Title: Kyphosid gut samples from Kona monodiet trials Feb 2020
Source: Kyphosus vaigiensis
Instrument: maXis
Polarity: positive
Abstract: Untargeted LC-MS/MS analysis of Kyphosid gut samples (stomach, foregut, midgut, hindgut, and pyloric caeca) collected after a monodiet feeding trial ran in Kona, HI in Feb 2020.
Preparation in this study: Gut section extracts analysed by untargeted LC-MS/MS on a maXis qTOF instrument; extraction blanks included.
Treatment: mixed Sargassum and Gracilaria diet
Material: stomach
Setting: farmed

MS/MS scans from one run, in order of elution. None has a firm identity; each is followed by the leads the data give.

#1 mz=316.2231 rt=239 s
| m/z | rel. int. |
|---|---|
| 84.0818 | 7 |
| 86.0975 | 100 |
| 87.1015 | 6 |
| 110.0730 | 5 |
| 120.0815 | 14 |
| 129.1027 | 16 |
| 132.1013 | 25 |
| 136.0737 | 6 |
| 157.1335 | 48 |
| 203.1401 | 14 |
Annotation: Ion C15H30N3O4+, likely [M+H]+ of C15H29N3O4; structure open. This scan alone may not settle the call. Estimated probability 0.93.
Candidates for C15H29N3O4 [M+H]+, with the chance of each: 12% Leu-Ala-Leu, CC(C)CC(N)C(=O)NC(C)C(=O)NC(CC(C)C)C(=O)O; 88% none of these
Annotated peaks: 203.1401 C9H19N2O3+; 157.1335 C8H17N2O+; 132.1013 C6H14NO2+; 129.1027 C6H13N2O+; 120.0815 C8H10N+; 86.0975 C5H12N+; 84.0818 C5H10N+

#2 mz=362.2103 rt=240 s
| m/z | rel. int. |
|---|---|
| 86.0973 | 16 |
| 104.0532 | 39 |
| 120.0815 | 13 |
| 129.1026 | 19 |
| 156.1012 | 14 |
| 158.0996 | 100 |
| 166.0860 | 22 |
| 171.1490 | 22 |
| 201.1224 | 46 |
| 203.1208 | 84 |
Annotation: Ion C16H32N3O4S+, likely [M+H]+ of C16H31N3O4S; structure open. Estimated probability 0.89.
Annotated peaks: 203.1208 C9H19N2OS+; 171.1490 C9H19N2O+; 166.0860 C9H12NO2+; 158.0996 C8H16NS+; 129.1026 C6H13N2O+; 120.0815 C8H10N+; 104.0532 C4H10NS+; 86.0973 C5H12N+

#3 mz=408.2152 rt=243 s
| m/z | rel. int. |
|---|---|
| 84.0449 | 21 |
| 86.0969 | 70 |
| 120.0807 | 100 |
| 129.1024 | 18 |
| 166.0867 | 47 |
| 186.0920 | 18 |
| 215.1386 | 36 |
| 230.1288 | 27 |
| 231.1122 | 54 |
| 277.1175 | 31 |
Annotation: By mass alone: 129.1024 C6H13N2O+, 120.0807 C8H10N+, 86.0969 C5H12N+, 84.0449 C4H6NO+.

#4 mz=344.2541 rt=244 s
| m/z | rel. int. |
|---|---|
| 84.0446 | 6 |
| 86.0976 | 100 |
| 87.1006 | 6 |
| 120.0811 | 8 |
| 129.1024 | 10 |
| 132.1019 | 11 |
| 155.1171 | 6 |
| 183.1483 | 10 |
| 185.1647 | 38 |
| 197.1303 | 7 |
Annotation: Ion C17H34N3O4+, likely [M+H]+ of C17H33N3O4; structure open. This scan alone may not settle the call. Estimated probability 0.92.
Annotated peaks: 185.1647 C10H21N2O+; 132.1019 C6H14NO2+; 129.1024 C6H13N2O+; 120.0811 C8H10N+; 86.0976 C5H12N+; 84.0446 C4H6NO+

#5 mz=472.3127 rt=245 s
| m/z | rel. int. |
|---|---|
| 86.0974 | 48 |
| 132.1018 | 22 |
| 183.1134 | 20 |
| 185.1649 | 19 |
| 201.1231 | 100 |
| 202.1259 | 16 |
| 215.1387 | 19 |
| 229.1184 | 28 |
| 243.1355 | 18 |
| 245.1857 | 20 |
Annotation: Best ion formula, uncertain: C22H42N5O6+. The call may need more than this one scan. Estimated probability 0.63.
Annotated peaks: 245.1857 C12H25N2O3+; 229.1184 C10H17N2O4+; 215.1387 C10H19N2O3+; 201.1231 C9H17N2O3+; 185.1649 C10H21N2O+; 183.1134 C9H15N2O2+; 132.1018 C6H14NO2+; 86.0974 C5H12N+

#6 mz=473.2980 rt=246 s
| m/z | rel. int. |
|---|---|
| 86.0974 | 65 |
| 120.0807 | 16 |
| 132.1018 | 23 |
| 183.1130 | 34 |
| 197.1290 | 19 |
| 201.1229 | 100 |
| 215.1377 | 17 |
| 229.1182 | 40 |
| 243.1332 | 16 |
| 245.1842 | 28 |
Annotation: Best ion formula, uncertain: C22H41N4O7+. This scan alone may not settle the call. Estimated probability 0.70.
Annotated peaks: 229.1182 C10H17N2O4+; 201.1229 C9H17N2O3+; 197.1290 C10H17N2O2+; 183.1130 C9H15N2O2+; 132.1018 C6H14NO2+; 120.0807 C8H10N+; 86.0974 C5H12N+

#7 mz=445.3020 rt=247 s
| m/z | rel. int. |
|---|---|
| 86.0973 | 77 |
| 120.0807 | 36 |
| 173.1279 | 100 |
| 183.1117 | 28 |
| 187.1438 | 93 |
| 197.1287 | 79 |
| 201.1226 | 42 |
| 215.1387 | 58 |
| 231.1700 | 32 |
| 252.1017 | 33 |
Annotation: Ion C21H41N4O6+, likely [M+H]+ of C21H40N4O6; structure open. This scan alone may not settle the call. Estimated probability 0.84.
Annotated peaks: 231.1700 C11H23N2O3+; 215.1387 C10H19N2O3+; 197.1287 C10H17N2O2+; 187.1438 C9H19N2O2+; 120.0807 C8H10N+; 86.0973 C5H12N+

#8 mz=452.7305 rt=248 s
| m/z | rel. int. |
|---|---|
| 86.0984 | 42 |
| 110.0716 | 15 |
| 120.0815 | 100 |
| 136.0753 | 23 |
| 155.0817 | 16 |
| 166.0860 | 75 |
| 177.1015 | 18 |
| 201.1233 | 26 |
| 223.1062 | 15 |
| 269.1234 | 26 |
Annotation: By mass alone: 155.0817 C7H11N2O2+, 120.0815 C8H10N+, 110.0716 C5H8N3+.

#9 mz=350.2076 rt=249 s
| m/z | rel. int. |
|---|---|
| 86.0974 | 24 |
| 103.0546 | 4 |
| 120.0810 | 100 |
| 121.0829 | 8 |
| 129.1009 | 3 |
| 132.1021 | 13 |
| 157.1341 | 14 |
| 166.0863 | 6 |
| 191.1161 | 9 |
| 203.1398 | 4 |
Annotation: [M+H]+ of C18H27N3O4; a weak lead is Ala-Phe-Ile, CCC(C)C(NC(=O)C(Cc1ccccc1)NC(=O)C(C)N)C(=O)O or something close to it. Estimated probability 0.51.
Candidates for C18H27N3O4 [M+H]+, with the chance of each: 16% Ala-Phe-Leu, CC(C)CC(NC(=O)C(Cc1ccccc1)NC(=O)C(C)N)C(=O)O; 12% Ala-Phe-Ile, CCC(C)C(NC(=O)C(Cc1ccccc1)NC(=O)C(C)N)C(=O)O; 72% none of these
Annotated peaks: 203.1398 C9H19N2O3+; 166.0863 C9H12NO2+; 157.1341 C8H17N2O+; 132.1021 C6H14NO2+; 120.0810 C8H10N+; 103.0546 C8H7+; 86.0974 C5H12N+

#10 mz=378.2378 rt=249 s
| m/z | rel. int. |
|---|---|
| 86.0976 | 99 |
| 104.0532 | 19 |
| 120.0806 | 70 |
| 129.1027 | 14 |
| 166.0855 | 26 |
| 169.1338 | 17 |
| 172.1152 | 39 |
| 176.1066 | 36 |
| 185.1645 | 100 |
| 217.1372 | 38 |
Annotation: [M+H]+ of C20H31N3O4; a weak lead is Val-Leu-Phe, CC(C)CC(NC(=O)C(N)C(C)C)C(=O)NC(Cc1ccccc1)C(=O)O or something close to it. Likely class: Polypeptides. Estimated probability 0.51.
Annotated peaks: 185.1645 C10H21N2O+; 176.1066 C11H14NO+; 169.1338 C9H17N2O+; 129.1027 C6H13N2O+; 120.0806 C8H10N+

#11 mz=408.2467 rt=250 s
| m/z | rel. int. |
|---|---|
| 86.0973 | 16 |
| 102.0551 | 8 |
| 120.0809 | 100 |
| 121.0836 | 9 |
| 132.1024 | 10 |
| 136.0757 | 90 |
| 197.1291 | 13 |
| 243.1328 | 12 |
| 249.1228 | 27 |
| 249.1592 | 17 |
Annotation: By mass alone: 136.0757 C8H10NO+, 132.1024 C6H14NO2+, 120.0809 C8H10N+, 102.0551 C4H8NO2+.

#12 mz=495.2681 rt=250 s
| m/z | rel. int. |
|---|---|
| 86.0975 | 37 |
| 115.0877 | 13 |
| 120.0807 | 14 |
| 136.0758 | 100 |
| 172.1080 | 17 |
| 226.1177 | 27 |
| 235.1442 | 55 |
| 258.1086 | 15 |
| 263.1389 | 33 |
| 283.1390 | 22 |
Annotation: By mass alone: 172.1080 C7H14N3O2+, 136.0758 C8H10NO+, 120.0807 C8H10N+.

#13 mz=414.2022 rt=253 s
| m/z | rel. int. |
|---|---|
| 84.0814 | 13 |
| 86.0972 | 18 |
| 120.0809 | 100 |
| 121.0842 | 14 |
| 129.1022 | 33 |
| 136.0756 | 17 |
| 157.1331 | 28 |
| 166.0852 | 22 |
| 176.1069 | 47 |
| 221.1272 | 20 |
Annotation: By mass alone: 129.1022 C6H13N2O+, 120.0809 C8H10N+, 86.0972 C5H12N+, 84.0814 C5H10N+.

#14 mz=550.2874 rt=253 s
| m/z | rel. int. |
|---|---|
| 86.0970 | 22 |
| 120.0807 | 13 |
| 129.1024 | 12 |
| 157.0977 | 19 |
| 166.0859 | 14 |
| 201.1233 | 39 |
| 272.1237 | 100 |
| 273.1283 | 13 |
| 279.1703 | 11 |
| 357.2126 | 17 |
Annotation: By mass alone: 157.0977 C7H13N2O2+, 129.1024 C6H13N2O+, 120.0807 C8H10N+, 86.0970 C5H12N+.

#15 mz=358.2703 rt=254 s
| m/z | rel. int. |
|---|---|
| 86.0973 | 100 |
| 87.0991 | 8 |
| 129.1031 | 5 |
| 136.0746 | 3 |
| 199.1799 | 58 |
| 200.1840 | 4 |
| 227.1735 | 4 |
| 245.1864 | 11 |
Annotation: [M+H]+ of C18H35N3O4; a weak lead is Leu-Leu-Ile, CCC(C)C(NC(=O)C(CC(C)C)NC(=O)C(N)CC(C)C)C(=O)O or something close to it. This scan alone may not settle the call. Estimated probability 0.50.
Candidates for C18H35N3O4 [M+H]+, with the chance of each: 12% Leu-leu-leu, CC(C)CC(N)C(=O)NC(CC(C)C)C(=O)NC(CC(C)C)C(=O)O; 3% Leu-Leu-Ile, CCC(C)C(NC(=O)C(CC(C)C)NC(=O)C(N)CC(C)C)C(=O)O; 3% Ile-Ile-Ile, CCC(C)C(N)C(=O)NC(C(=O)NC(C(=O)O)C(C)CC)C(C)CC; 82% none of these
Annotated peaks: 245.1864 C12H25N2O3+; 129.1031 C6H13N2O+; 86.0973 C5H12N+

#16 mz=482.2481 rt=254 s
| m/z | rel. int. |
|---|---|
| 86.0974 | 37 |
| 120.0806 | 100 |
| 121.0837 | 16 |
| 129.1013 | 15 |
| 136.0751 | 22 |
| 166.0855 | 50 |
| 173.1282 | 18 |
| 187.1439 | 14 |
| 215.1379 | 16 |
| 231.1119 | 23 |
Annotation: By mass alone: 120.0806 C8H10N+.

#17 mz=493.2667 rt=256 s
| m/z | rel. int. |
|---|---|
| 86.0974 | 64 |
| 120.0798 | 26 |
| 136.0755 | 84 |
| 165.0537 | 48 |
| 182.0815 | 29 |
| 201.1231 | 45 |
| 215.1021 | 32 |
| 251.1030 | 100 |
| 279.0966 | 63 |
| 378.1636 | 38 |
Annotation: No annotation.

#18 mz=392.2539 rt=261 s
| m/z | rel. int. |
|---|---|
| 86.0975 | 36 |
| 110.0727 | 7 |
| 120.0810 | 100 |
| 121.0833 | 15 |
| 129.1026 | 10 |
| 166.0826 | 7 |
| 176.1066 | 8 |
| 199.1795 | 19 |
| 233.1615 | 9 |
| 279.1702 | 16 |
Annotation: [M+H]+ of C21H33N3O4; a weak lead is Phe-Leu-Ile, CCC(C)C(NC(=O)C(CC(C)C)NC(=O)C(N)Cc1ccccc1)C(=O)O or something close to it. Likely class: Polypeptides. Estimated probability 0.52.
Annotated peaks: 279.1702 C15H23N2O3+; 176.1066 C11H14NO+; 166.0826 C4H12N3O4+; 129.1026 C6H13N2O+; 120.0810 C8H10N+; 86.0975 C5H12N+

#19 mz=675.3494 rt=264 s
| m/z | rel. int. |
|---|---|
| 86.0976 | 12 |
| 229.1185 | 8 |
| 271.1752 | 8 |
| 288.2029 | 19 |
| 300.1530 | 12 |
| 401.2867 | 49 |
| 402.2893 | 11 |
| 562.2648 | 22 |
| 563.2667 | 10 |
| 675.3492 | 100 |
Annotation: Unassigned.

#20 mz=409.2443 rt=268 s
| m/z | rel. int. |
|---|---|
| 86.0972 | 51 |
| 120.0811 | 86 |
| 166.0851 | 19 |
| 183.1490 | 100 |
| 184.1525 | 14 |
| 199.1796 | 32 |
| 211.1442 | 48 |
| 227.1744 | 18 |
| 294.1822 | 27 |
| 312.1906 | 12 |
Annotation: Best ion formula, uncertain: C20H33N4O5+. The call may need more than this one scan. Estimated probability 0.61.
Candidates for C20H32N4O5 [M+H]+, with the chance of each: 12% CC(C)C(NC(=O)C1CCCN1C(=O)C1CCCN1C(=O)C1CCCN1)C(=O)O (in silico); 88% none of these
Annotated peaks: 294.1822 C15H24N3O3+; 211.1442 C11H19N2O2+; 183.1490 C10H19N2O+; 166.0851 C7H10N4O+•; 120.0811 C8H10N+; 86.0972 C5H12N+

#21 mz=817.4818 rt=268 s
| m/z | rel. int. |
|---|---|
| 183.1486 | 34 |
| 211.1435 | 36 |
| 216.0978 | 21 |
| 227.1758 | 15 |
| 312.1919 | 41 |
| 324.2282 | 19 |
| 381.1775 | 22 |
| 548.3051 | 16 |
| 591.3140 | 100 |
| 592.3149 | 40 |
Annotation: Ion C40H65N8O10+, likely [M+H]+ of C40H64N8O10; structure open. Estimated probability 0.82.
Annotated peaks: 591.3140 C28H43N6O8+; 548.3051 C22H42N7O9+; 324.2282 C17H30N3O3+; 312.1919 C15H26N3O4+; 227.1758 C12H23N2O2+; 216.0978 C8H14N3O4+; 211.1435 C9H17N5O+•

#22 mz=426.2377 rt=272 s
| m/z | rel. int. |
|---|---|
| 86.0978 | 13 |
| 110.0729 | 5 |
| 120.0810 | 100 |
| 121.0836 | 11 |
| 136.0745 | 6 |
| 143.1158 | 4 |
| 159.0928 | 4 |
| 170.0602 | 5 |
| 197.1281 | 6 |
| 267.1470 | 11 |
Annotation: [M+H]+ of C24H31N3O4; a weak lead is Leu-Phe-Phe, CC(C)CC(N)C(=O)NC(Cc1ccccc1)C(=O)NC(Cc1ccccc1)C(=O)O or something close to it. Likely class: Polypeptides. Estimated probability 0.52.
Candidates for C24H31N3O4 [M+H]+, with the chance of each: 25% Phe-Leu-Phe, CC(C)CC(NC(=O)C(N)Cc1ccccc1)C(=O)NC(Cc1ccccc1)C(=O)O; 14% Leu-Phe-Phe, CC(C)CC(N)C(=O)NC(Cc1ccccc1)C(=O)NC(Cc1ccccc1)C(=O)O; 4% Phe-Phe-Leu, CC(C)CC(NC(=O)C(Cc1ccccc1)NC(=O)C(N)Cc1ccccc1)C(=O)O; 3% Phe-Ile-Phe, CCC(C)C(NC(=O)C(N)Cc1ccccc1)C(=O)NC(Cc1ccccc1)C(=O)O; 54% none of these
Annotated peaks: 267.1470 C14H21NO4+•; 197.1281 C10H17N2O2+; 170.0602 C11H8NO+; 159.0928 C10H11N2+; 120.0810 C8H10N+

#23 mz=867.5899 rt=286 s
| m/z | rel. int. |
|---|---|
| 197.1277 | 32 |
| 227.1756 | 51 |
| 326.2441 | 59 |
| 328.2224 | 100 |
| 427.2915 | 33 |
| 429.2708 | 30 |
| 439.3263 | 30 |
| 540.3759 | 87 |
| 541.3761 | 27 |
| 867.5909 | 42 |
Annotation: Ion C43H79N8O10+, likely [M+H]+ of C43H78N8O10; structure open. Estimated probability 0.78.
Annotated peaks: 867.5909 precursor; 328.2224 C14H28N6O3+•; 326.2441 C17H32N3O3+; 227.1756 C12H23N2O2+; 197.1277 C8H15N5O+•

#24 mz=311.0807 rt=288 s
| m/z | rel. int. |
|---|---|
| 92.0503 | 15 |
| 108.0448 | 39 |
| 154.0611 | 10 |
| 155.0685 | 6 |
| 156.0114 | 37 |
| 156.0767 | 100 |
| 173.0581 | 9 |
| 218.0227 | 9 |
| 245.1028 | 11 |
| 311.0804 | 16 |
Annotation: [M+H]+ of C12H14N4O4S, probably Sulfadimethoxine, COc1cc(NS(=O)(=O)c2ccc(N)cc2)nc(OC)n1. Likely class: Benzene and substituted derivatives. Estimated probability 0.79.
Candidates for C12H14N4O4S [M+H]+, with the chance of each: 79% Sulfadimethoxine, COc1cc(NS(=O)(=O)c2ccc(N)cc2)nc(OC)n1; 9% sulphamoprine, COc1cc(OC)nc(NS(=O)(=O)c2ccc(N)cc2)n1; 5% Sulfadoxine, COc1ncnc(NS(=O)(=O)c2ccc(N)cc2)c1OC; 7% none of these
Annotated peaks: 311.0804 precursor; 218.0227 C6H8N3O4S+; 156.0767 C6H10N3O2+; 156.0114 C6H6NO2S+; 154.0611 C6H8N3O2+; 108.0448 C6H6NO+; 92.0503 C6H6N+

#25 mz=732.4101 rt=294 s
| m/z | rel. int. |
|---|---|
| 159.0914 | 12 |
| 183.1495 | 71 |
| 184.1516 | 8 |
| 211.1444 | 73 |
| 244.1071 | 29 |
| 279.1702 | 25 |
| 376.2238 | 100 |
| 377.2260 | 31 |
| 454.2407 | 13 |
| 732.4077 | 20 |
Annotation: Ion C39H54N7O7+, likely [M+H]+ of C39H53N7O7; structure open. Estimated probability 0.78.
Annotated peaks: 732.4077 precursor; 454.2407 C19H32N7O6+; 376.2238 C20H30N3O4+; 279.1702 C15H23N2O3+; 244.1071 C11H12N6O+•; 211.1444 C11H19N2O2+; 183.1495 C10H19N2O+; 159.0914 C10H11N2+

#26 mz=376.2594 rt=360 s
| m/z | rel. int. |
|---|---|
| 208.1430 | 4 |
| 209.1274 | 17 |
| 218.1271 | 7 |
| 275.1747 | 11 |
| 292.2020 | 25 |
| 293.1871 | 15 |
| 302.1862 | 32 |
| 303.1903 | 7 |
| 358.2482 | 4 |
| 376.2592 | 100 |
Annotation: [M+H]+ of C21H33N3O3, probably CC(C)(C)C(=O)Nc1cc(NC(=O)C(C)(C)C)cc(NC(=O)C(C)(C)C)c1. Likely class: Benzene and substituted derivatives. Estimated probability 0.71.
Candidates for C21H33N3O3 [M+H]+, with the chance of each: 71% CC(C)(C)C(=O)Nc1cc(NC(=O)C(C)(C)C)cc(NC(=O)C(C)(C)C)c1; 29% none of these
Annotated peaks: 376.2592 precursor; 302.1862 C17H24N3O2+; 293.1871 C16H25N2O3+; 292.2020 C16H26N3O2+

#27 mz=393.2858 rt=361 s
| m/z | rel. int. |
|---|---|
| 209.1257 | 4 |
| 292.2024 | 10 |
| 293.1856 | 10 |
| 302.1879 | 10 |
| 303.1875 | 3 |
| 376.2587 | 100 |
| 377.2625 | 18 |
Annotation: The ion is C21H37N4O3+.

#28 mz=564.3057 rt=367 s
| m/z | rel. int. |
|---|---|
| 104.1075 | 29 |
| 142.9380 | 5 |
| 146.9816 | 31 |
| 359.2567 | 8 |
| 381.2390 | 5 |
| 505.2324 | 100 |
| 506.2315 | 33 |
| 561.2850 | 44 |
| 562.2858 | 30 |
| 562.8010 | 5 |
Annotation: Probably LPC 20:5, C28H48NO7P, as [M+Na]+. Estimated probability 0.86.
Annotated peaks: 505.2324 C25H39NaO7P+; 359.2567 C21H36NaO3+; 146.9816 C2H5NaO4P+; 104.1075 C5H14NO+

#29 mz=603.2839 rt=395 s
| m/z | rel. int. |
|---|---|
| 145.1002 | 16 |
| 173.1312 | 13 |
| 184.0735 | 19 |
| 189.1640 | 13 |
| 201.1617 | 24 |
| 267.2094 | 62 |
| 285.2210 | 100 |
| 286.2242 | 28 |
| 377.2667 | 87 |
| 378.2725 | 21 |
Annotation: Unknown.

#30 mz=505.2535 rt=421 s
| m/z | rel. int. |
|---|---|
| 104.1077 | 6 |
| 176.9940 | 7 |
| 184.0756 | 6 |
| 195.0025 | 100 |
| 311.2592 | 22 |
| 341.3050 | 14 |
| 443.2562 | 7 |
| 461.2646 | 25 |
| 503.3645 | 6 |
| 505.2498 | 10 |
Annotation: Ion C22H43NaO9P+, likely [M+Na]+ of C22H43O9P; structure open. Likely class: Glycerophospholipids. Estimated probability 0.91.
Annotated peaks: 505.2498 precursor; 461.2646 C21H43NaO7P+; 341.3050 C21H41O3+; 311.2592 C19H35O3+; 195.0025 C3H9NaO6P+

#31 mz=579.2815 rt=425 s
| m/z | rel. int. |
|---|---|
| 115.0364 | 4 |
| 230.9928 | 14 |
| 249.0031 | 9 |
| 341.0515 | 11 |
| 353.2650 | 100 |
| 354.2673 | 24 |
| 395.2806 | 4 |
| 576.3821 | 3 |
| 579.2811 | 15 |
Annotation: Best ion formula, uncertain: C25H48NaO11S+. Another ion of the same compound would help confirm this.

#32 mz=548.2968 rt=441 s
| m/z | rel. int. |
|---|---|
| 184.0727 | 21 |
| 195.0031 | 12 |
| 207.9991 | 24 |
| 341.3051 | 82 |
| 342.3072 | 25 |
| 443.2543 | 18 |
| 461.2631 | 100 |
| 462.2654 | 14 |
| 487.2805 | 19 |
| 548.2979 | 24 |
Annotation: The ion is C24H48NNaO9P+. Likely class: Glycerophospholipids. Estimated probability 1.00.
Annotated peaks: 548.2979 precursor; 487.2805 C23H45NaO7P+; 443.2543 C21H41NaO6P+; 341.3051 C21H41O3+; 207.9991 C3H8NNaO6P+; 195.0031 C3H9NaO6P+; 184.0727 C9H12O4+•

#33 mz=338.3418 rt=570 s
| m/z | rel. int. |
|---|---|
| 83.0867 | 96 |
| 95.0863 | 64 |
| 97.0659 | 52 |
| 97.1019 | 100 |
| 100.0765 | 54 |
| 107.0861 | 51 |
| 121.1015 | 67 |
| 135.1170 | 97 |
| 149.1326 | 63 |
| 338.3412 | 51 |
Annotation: Ion C22H44NO+, likely [M+H]+ of C22H43NO; structure open. Likely class: Fatty Acyls. Estimated probability 0.97.
Annotated peaks: 338.3412 precursor; 149.1326 C11H17+; 135.1170 C10H15+; 121.1015 C9H13+; 107.0861 C8H11+; 100.0765 C5H10NO+; 97.1019 C7H13+; 97.0659 C6H9O+; 95.0863 C7H11+; 83.0867 C6H11+

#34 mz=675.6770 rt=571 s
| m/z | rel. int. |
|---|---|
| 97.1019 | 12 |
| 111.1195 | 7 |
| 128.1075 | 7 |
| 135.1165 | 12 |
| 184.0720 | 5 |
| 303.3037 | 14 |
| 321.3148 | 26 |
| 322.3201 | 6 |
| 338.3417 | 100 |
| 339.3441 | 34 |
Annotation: A weak lead: FA 22:1 amide, C22H43NO, [2M+H]+. Another ion of the same compound would help confirm this. Estimated probability 0.74.
Annotated peaks: 338.3417 C22H44NO+; 321.3148 C22H41O+; 135.1165 C10H15+; 128.1075 C7H14NO+; 97.1019 C7H13+
